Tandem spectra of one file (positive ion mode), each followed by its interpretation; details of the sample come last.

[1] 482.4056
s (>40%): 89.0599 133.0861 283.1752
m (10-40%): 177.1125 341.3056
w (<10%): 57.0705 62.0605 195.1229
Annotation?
C25H56NO7+; most likely C25H52O7 as [M+NH4]+. No structure assigned. Likely class: Organooxygen compounds. (p = 0.88). tR 7.4 min.
Chance of each structure for C25H52O7 [M+NH4]+: CCCCCCCCCCCCCOCCOCCOCCOCCOCCOCCO 0.27 | CCCCCCCCCCCC(C)OCCOCCOCCOCCOCCOCCO (in silico) 0.08 | something else 0.65
Annotated peaks: 283.1752 C12H27O7+

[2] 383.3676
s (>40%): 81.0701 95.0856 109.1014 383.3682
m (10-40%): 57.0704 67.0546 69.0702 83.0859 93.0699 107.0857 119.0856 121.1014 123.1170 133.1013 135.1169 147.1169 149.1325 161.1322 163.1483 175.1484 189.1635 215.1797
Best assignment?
Small ions: 163.1483 C12H19+, 161.1322 C12H17+, 149.1325 C11H17+, 147.1169 C11H15+, 135.1169 C10H15+, 133.1013 C10H13+, 123.1170 C9H15+, 121.1014 C9H13+, 119.0856 C9H11+, 109.1014 C8H13+, 107.0857 C8H11+, 95.0856 C7H11+, 93.0699 C7H9+, 83.0859 C6H11+, 81.0701 C6H9+, 69.0702 C5H9+, 67.0546 C5H7+, 57.0704 C4H9+. No formula scored well. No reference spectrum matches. tR 7.4 min.

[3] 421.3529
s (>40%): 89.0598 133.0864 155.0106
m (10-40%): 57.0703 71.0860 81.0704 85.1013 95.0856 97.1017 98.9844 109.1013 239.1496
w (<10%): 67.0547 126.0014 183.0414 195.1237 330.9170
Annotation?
Tentative composition C23H49O6+. (p = 0.63). tR 7.4 min.
Annotated peaks: 239.1496 C10H23O6+ | 195.1237 C8H19O5+ | 109.1013 C8H13+ | 97.1017 C7H13+ | 95.0856 C7H11+ | 85.1013 C6H13+ | 81.0704 C6H9+ | 71.0860 C5H11+ | 67.0547 C5H7+ | 57.0703 C4H9+

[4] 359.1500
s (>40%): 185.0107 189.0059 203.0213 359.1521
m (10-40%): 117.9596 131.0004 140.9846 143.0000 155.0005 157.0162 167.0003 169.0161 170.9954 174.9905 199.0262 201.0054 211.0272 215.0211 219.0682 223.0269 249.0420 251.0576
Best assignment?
Likely metal adduct ion. (p = 0.81). tR 7.4 min.

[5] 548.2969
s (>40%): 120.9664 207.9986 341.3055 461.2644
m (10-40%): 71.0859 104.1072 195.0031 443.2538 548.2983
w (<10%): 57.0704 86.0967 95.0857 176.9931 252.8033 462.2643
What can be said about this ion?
A weak lead: LPS 18:0, C24H48NO9P, [M+Na]+. (p = 0.66). tR 7.4 min.
Annotated peaks: 548.2983 C24H48NNaO9P+ (precursor) | 462.2643 C22H41NO7P+ | 461.2644 C21H43NaO7P+ | 443.2538 C21H41NaO6P+ | 341.3055 C21H41O3+ | 207.9986 C3H8NNaO6P+ | 195.0031 C3H9NaO6P+ | 176.9931 C3H7NaO5P+ | 104.1072 C5H14NO+ | 95.0857 C7H11+ | 86.0967 C5H12N+ | 71.0859 C5H11+ | 57.0704 C4H9+

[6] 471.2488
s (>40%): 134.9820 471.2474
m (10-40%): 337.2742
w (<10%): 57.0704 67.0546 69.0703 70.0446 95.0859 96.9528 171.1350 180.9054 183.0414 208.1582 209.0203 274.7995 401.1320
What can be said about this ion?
Tentatively CCCCCC=CCC=CCCCCCCCC(=O)OCC(O)COP(=O)(O)OC or a related isomer (C22H41O7P, [M+Na]+). (p = 0.51). tR 7.4 min.
Chance of each structure for C22H41O7P [M+Na]+: CCCCCC=CCC=CCCCCCCCC(=O)OCC(O)COP(=O)(O)OC 0.35 | CCCCCC=CCC=CCCCCCCCC(=O)OC(CO)COP(=O)(O)OC (in silico) 0.05 | something else 0.60
Annotated peaks: 471.2474 C22H41NaO7P+ (precursor) | 337.2742 C21H37O3+ | 134.9820 CH5NaO4P+ | 95.0859 C7H11+ | 69.0703 C5H9+ | 67.0546 C5H7+ | 57.0704 C4H9+

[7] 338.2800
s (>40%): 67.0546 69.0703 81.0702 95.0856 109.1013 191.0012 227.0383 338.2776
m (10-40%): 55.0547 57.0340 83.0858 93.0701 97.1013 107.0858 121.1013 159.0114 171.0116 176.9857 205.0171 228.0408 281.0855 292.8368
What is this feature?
Small ions: 121.1013 C9H13+, 109.1013 C8H13+, 107.0858 C8H11+, 97.1013 C7H13+, 95.0856 C7H11+, 93.0701 C7H9+, 83.0858 C6H11+, 81.0702 C6H9+, 69.0703 C5H9+, 67.0546 C5H7+, 57.0340 C3H5O+, 55.0547 C4H7+. No formula scored well. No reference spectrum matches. tR 7.4 min.

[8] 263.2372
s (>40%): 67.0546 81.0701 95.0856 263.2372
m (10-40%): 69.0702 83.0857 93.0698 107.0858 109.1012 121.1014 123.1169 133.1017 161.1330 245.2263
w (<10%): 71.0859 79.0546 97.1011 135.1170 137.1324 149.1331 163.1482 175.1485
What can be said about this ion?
Ion formula C18H31O+; adduct and structure open. Likely class: Fatty Acyls. (p = 1.00). tR 7.5 min.
Annotated peaks: 263.2372 C18H31O+ (precursor) | 245.2263 C18H29+ | 175.1485 C13H19+ | 163.1482 C12H19+ | 161.1330 C12H17+ | 149.1331 C11H17+ | 137.1324 C10H17+ | 135.1170 C10H15+ | 133.1017 C10H13+ | 123.1169 C9H15+ | 121.1014 C9H13+ | 109.1012 C8H13+ | 107.0858 C8H11+ | 97.1011 C7H13+ | 95.0856 C7H11+ | 93.0698 C7H9+ | 83.0857 C6H11+ | 81.0701 C6H9+ | 79.0546 C6H7+ | 71.0859 C5H11+ | 69.0702 C5H9+ | 67.0546 C5H7+

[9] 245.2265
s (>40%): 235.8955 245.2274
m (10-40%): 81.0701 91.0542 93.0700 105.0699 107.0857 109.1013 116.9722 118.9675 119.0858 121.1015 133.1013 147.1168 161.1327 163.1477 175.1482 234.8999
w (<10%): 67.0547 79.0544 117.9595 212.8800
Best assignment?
Ion formula C18H29+; adduct and structure open. (p = 0.96). tR 7.5 min.
Chance of each structure for C18H30O [M+H-H2O]+: octadeca-7,9,12,15-tetraen-6-ol, CCC=CCC=CCC=CC=CC(O)CCCCC 0.14 | octadeca-4,6,9,12-tetraen-3-ol, CCCCCC=CCC=CCC=CC=CC(O)CC 0.09 | something else 0.77
Annotated peaks: 245.2274 C18H29+ (precursor) | 175.1482 C13H19+ | 163.1477 C12H19+ | 161.1327 C12H17+ | 147.1168 C11H15+ | 133.1013 C10H13+ | 121.1015 C9H13+ | 119.0858 C9H11+ | 109.1013 C8H13+ | 107.0857 C8H11+ | 105.0699 C8H9+ | 93.0700 C7H9+ | 91.0542 C7H7+ | 81.0701 C6H9+ | 79.0544 C6H7+ | 67.0547 C5H7+

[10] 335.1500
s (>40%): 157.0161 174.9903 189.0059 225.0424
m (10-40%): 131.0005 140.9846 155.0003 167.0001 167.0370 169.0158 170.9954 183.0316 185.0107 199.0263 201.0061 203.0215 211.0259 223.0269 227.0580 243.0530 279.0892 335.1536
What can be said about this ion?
Probably not a sample metabolite as such: nickel adduct ion, NiC16H27N3O+. (p = 0.84). tR 7.5 min.

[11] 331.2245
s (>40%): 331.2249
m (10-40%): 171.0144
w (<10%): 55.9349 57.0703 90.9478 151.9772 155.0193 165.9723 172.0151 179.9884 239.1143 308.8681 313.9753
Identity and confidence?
Ion formula C19H32NaO3+; adduct and structure open. Another ion of the same compound would help confirm this. tR 7.5 min.

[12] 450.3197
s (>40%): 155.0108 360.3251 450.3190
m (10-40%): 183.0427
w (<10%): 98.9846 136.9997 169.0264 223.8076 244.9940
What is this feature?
Tentative composition C24H45NNaO5+. A better scan would help confirm this. (p = 0.72). tR 7.5 min.

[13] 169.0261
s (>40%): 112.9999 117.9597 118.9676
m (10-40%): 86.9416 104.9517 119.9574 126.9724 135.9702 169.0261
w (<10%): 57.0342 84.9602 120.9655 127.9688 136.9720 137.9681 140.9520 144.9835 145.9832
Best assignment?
Ion formula C4H10O5P+; adduct and structure open. A better scan would help confirm this. Some main peaks are unassigned, so the spectrum may be mixed. tR 7.5 min.

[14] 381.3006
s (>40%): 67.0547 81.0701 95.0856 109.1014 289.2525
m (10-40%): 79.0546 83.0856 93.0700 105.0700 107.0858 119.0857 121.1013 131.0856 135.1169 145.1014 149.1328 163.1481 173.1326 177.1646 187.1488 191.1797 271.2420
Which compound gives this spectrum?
C23H41O4+; most likely C23H40O4 as [M+H]+. No structure assigned. Likely class: Glycerolipids. (p = 0.97). tR 7.5 min.
Annotated peaks: 289.2525 C20H33O+ | 271.2420 C20H31+ | 191.1797 C14H23+ | 187.1488 C14H19+ | 177.1646 C13H21+ | 173.1326 C13H17+ | 163.1481 C12H19+ | 149.1328 C11H17+ | 145.1014 C11H13+ | 135.1169 C10H15+ | 131.0856 C10H11+ | 121.1013 C9H13+ | 119.0857 C9H11+ | 109.1014 C8H13+ | 107.0858 C8H11+ | 105.0700 C8H9+ | 95.0856 C7H11+ | 93.0700 C7H9+ | 83.0856 C6H11+ | 81.0701 C6H9+ | 79.0546 C6H7+ | 67.0547 C5H7+

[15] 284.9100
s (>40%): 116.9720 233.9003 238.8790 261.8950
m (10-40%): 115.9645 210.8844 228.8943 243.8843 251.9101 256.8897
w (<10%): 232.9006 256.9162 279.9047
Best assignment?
Likely inorganic or metal-containing ion. (p = 0.80). tR 7.5 min.

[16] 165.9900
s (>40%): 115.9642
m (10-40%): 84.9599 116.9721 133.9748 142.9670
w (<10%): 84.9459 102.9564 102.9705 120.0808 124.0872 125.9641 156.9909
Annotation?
Likely inorganic or metal-containing ion. (p = 0.80). tR 7.5 min.

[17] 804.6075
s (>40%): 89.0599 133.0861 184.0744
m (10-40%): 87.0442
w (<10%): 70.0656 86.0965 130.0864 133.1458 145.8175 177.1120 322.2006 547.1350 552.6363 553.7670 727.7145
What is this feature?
Small ions: 133.0861 C6H13O3+, 130.0864 C6H12NO2+, 89.0599 C4H9O2+, 87.0442 C4H7O2+, 86.0965 C5H12N+, 70.0656 C4H8N+. Possible markers: 133.0861 (polyethylene glycol unit), 89.0599 (polyethylene glycol unit). No formula scored well. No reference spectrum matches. tR 7.6 min.

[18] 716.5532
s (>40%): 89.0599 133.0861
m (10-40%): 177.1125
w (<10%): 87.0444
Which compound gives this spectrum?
C36H78NO12+; most likely C36H74O12 as [M+NH4]+. No structure assigned. Likely class: Organooxygen compounds. (p = 0.75). tR 7.6 min.
Chance of each structure for C36H74O12 [M+NH4]+: CCCCCCCCCCCCCCOCCOCCOCCOCCOCCOCCOCCOCCOCCOCCOCCO 0.46 | something else 0.54
Annotated peaks: 177.1125 C8H17O4+ | 133.0861 C6H13O3+ | 89.0599 C4H9O2+ | 87.0444 C4H7O2+

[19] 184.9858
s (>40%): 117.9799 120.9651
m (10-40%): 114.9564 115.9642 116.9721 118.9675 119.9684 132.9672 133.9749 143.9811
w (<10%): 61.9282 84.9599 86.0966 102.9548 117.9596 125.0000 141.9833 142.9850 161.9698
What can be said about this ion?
Likely inorganic or metal-containing ion. A better scan would help confirm this. (p = 0.78). tR 7.6 min.

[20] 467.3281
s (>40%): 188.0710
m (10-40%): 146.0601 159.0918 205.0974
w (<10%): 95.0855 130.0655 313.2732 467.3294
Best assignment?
A weak lead: FA 18:2 amide of tryptophan, C29H42N2O3, [M+H]+. (p = 0.69). tR 7.6 min.
Annotated peaks: 467.3294 C29H43N2O3+ (precursor) | 205.0974 C11H13N2O2+ | 188.0710 C11H10NO2+ | 159.0918 C10H11N2+ | 146.0601 C9H8NO+ | 130.0655 C9H8N+ | 95.0855 C7H11+

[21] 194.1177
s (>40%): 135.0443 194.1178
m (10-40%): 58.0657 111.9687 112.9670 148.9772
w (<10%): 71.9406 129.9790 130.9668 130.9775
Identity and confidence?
C11H16NO2+; most likely C11H16NO2 as [M]+. No structure assigned. (p = 0.74). tR 7.6 min.
Chance of each structure for C11H16NO2 [M]+: (4-carboxyphenyl)methyl-trimethylazanium, C[N+](C)(C)Cc1ccc(C(=O)O)cc1 0.51 | something else 0.49
Annotated peaks: 194.1178 C11H16NO2+ (precursor) | 135.0443 C8H7O2+ | 58.0657 C3H8N+

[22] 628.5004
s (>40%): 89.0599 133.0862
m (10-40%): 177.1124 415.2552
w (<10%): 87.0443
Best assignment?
Tentatively CCCCCCCCCCCCCCOCCOCCOCCOCCOCCOCCOCCOCCOCCO or a related isomer (C32H66O10, [M+NH4]+). Likely class: Organooxygen compounds. (p = 0.66). tR 7.7 min.
Chance of each structure for C32H66O10 [M+NH4]+: CCCCCCCCCCCCCCOCCOCCOCCOCCOCCOCCOCCOCCOCCO 0.66 | something else 0.34
Annotated peaks: 415.2552 C18H39O10+ | 177.1124 C8H17O4+ | 133.0862 C6H13O3+ | 89.0599 C4H9O2+ | 87.0443 C4H7O2+

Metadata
Organism: Mus musculus
Mass spectrometer: Q Exactive
Extract: methanol-water (1:1)
Method: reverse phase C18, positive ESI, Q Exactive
Data set: ABX 3D Mouse Plates 1-16
